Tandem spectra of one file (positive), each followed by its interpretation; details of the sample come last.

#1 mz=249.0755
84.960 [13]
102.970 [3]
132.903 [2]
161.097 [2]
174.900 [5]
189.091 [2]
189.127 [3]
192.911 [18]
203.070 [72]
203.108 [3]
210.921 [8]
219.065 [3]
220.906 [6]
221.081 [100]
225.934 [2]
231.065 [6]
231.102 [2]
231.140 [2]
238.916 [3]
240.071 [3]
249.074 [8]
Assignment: Ion C13H13O5+, likely [M+H]+ of C13H12O5; structure open. tR 33 s.
Assigned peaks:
- 203.070 = C12H11O3+ loss of CH2O2
- 221.081 = C12H13O4+ loss of CO
- 231.065 = C13H11O4+ loss of H2O
- 249.074 = C13H13O5+ precursor
Chance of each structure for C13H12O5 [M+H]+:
- 4-hydroxy-6,7-dimethoxy-3-methylnaphthalene-1,2-dione, COc1cc2c(cc1OC)C(O)=C(C)C(=O)C2=O, p=10%
- none of these, p=90%

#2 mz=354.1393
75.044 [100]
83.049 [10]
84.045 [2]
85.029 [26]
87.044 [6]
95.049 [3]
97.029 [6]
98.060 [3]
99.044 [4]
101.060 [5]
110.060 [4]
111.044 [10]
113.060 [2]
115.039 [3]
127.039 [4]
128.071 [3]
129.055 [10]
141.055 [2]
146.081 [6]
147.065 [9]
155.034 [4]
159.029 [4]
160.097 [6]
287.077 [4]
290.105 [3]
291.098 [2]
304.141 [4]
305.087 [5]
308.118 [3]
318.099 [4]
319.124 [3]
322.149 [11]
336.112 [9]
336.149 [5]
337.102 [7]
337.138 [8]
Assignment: Tentatively COC1OC(C)C(O)C(O)C1OC1OC(C(=O)O)=CC(O)C1O or a related isomer (C13H20O10, [M+NH4]+). tR 97 s.
Assigned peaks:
- 75.044 = C3H7O2+
- 83.049 = C5H7O+
- 85.029 = C4H5O2+
- 87.044 = C4H7O2+
- 97.029 = C5H5O2+
- 99.044 = C5H7O2+
- 101.060 = C5H9O2+
- 111.044 = C6H7O2+
- 127.039 = C6H7O3+
- 129.055 = C6H9O3+
- 147.065 = C6H11O4+
- 159.029 = C6H7O5+
- 160.097 = C7H14NO3+
- 287.077 = C12H15O8+ loss of CH9NO2
- 305.087 = C12H17O9+ loss of CH7NO

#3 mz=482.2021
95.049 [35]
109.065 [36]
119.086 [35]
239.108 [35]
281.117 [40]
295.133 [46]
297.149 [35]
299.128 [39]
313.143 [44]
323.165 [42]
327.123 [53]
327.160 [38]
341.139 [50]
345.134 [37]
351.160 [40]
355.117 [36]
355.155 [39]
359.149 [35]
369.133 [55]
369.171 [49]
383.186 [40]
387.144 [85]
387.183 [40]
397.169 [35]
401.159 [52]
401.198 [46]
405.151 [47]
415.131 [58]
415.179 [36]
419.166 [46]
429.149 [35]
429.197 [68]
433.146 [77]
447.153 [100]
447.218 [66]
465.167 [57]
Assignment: Ion C23H32NO10+, likely [M+NH4]+ of C23H28O10; structure open. tR 390 s.
Assigned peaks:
- 95.049 = C6H7O+
- 109.065 = C7H9O+
- 119.086 = C9H11+
- 297.149 = C19H21O3+
- 299.128 = C18H19O4+
- 313.143 = C19H21O4+
- 323.165 = C21H23O3+
- 327.160 = C20H23O4+
- 341.139 = C20H21O5+
- 345.134 = C19H21O6+
- 351.160 = C22H23O4+
- 355.117 = C20H19O6+
- 355.155 = C21H23O5+
- 359.149 = C20H23O6+
- 369.133 = C21H21O6+
- 369.171 = C22H25O5+
- 387.144 = C21H23O7+ loss of C2H9NO3
- 401.159 = C22H25O7+ loss of CH7NO3

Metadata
Source given for the study: environmental samples
Instrument: Q Exactive
Study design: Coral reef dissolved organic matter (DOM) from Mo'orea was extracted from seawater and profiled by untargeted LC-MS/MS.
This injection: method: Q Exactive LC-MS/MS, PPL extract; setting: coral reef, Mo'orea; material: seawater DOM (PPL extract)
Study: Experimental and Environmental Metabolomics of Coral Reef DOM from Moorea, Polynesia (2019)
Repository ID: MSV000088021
